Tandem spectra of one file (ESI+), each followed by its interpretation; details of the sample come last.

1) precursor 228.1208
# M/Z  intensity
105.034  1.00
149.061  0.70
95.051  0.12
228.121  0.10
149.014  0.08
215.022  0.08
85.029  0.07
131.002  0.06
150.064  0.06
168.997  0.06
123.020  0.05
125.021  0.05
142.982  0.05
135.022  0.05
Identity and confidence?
[M+NH4]+ of C11H14O4, probably 2-(2-Hydroxyethoxy)ethyl benzoate, O=C(OCCOCCO)c1ccccc1. Likely class: Benzene and substituted derivatives. (p = 0.79). tR 38 s.
Peak assignments: m/z 149.061 C9H9O2+ (*CCOC(=O)c1ccccc1); m/z 105.034 C7H5O+ benzoyl; m/z 95.051 C6H7O+ loss of C5H11NO3; m/z 85.029 C4H5O2+ loss of C7H13NO2
Structure candidates for C11H14O4 [M+NH4]+, most likely first: 2-(2-Hydroxyethoxy)ethyl benzoate, O=C(OCCOCCO)c1ccccc1 79%; something else 21%

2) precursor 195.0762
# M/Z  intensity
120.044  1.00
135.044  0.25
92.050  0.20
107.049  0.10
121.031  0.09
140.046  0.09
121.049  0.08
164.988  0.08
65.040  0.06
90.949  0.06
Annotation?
[M+H]+ of C9H10N2O3, probably 4-Aminohippuric acid, Nc1ccc(C(=O)NCC(=O)O)cc1. Likely class: Benzene and substituted derivatives. (p = 0.81). tR 48 s.
Peak assignments: m/z 135.044 C8H7O2+ loss of CH4N2O; m/z 121.031 C7H5O2+ loss of C2H6N2O; m/z 120.044 C7H6NO+ (*C(=O)c1ccc(N)cc1); m/z 107.049 C7H7O+ loss of C2H4N2O2; m/z 92.050 C6H6N+ (*c1ccc(N)cc1); m/z 65.040 C5H5+ loss of C4H6N2O3
Structure candidates for C9H10N2O3 [M+H]+, most likely first: 4-Aminohippuric acid, Nc1ccc(C(=O)NCC(=O)O)cc1 81%; something else 19%

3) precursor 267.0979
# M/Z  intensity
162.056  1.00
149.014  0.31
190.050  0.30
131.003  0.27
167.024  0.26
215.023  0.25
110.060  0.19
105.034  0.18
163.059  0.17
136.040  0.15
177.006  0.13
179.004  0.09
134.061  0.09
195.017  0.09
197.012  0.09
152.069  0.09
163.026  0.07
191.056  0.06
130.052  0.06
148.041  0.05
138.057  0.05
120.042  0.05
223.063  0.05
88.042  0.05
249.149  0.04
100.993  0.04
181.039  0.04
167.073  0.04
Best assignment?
Likely calcium adduct ion: CaC8H21NO6+. (p = 0.53). tR 87 s.

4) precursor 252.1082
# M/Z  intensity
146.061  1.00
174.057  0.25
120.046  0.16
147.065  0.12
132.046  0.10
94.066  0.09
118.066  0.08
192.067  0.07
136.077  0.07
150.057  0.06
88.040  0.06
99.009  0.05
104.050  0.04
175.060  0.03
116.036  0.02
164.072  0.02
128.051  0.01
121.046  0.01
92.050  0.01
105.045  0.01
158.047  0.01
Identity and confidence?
Small ions: 88.040 C3H6NO2+. Formula candidates: C13H18NO2S+ (score 0.11, explains 78%). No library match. tR 164 s.

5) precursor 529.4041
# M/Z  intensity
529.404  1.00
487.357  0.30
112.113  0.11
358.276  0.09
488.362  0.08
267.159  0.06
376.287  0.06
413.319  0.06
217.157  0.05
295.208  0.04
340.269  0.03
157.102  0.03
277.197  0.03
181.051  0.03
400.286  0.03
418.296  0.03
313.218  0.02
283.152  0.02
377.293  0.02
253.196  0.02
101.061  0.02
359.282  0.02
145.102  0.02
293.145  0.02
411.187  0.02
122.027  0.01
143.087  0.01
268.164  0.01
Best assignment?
[M]+ of C32H53N2O4, probably Rocuronium, C=CC[N+]1(C2CC3C4CCC5CC(O)C(N6CCOCC6)CC5(C)C4CCC3(C)C2OC(C)=O)CCCC1. Likely class: Steroids and steroid derivatives. (p = 0.86). tR 197 s.
Peak assignments: m/z 529.404 precursor; m/z 487.357 C29H47N2O4+ loss of C3H6; m/z 418.296 C25H40NO4+ loss of C7H13N; m/z 400.286 C25H38NO3+ loss of C7H15NO; m/z 376.287 C23H38NO3+ loss of C9H15NO; m/z 358.276 C23H36NO2+ loss of C9H17NO2; m/z 340.269 C23H34NO+ loss of C9H19NO3; m/z 313.218 C21H29O2+; m/z 295.208 C21H27O+; m/z 283.152 C22H19+; m/z 277.197 C21H25+; m/z 267.159 C15H23O4+; m/z 253.196 C19H25+; m/z 217.157 C10H21N2O3+; m/z 181.051 C9H9O4+; m/z 157.102 C12H13+; m/z 145.102 C11H13+; m/z 143.087 C11H11+; m/z 112.113 C7H14N+; m/z 101.061 C5H9O2+
Structure candidates for C32H53N2O4 [M]+, most likely first: Rocuronium, C=CC[N+]1(C2CC3C4CCC5CC(O)C(N6CCOCC6)CC5(C)C4CCC3(C)C2OC(C)=O)CCCC1 86%; something else 14%

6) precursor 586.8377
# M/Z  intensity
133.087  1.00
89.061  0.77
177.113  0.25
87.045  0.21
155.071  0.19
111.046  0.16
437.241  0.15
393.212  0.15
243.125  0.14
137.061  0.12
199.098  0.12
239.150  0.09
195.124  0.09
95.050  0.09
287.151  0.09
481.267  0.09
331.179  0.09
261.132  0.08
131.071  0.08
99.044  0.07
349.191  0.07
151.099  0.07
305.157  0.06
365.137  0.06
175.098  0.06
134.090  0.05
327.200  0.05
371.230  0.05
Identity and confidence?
Small ions: 89.061 C4H9O2+, 87.045 C4H7O2+. Formula: undetermined. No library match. tR 228 s.

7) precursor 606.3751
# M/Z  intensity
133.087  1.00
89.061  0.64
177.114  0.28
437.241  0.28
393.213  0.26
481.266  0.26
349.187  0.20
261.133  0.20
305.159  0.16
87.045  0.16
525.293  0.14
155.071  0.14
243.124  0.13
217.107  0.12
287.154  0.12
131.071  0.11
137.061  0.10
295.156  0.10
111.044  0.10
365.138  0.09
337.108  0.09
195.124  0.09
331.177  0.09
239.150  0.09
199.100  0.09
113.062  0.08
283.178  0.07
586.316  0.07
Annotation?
Small ions: 89.061 C4H9O2+, 87.045 C4H7O2+. Formula: undetermined. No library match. tR 229 s.

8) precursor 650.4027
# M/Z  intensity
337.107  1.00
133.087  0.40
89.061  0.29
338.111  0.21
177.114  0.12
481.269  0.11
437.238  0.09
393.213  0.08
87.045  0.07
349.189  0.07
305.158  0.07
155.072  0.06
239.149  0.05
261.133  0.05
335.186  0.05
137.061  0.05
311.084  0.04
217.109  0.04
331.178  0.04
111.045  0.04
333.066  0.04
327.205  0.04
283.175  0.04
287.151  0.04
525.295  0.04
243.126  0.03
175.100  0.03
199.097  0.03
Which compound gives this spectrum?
Small ions: 89.061 C4H9O2+, 87.045 C4H7O2+. Formula: undetermined. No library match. tR 234 s.

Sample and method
Organism or sample type: Homo sapiens
Mass spectrometer: maXis
Preparation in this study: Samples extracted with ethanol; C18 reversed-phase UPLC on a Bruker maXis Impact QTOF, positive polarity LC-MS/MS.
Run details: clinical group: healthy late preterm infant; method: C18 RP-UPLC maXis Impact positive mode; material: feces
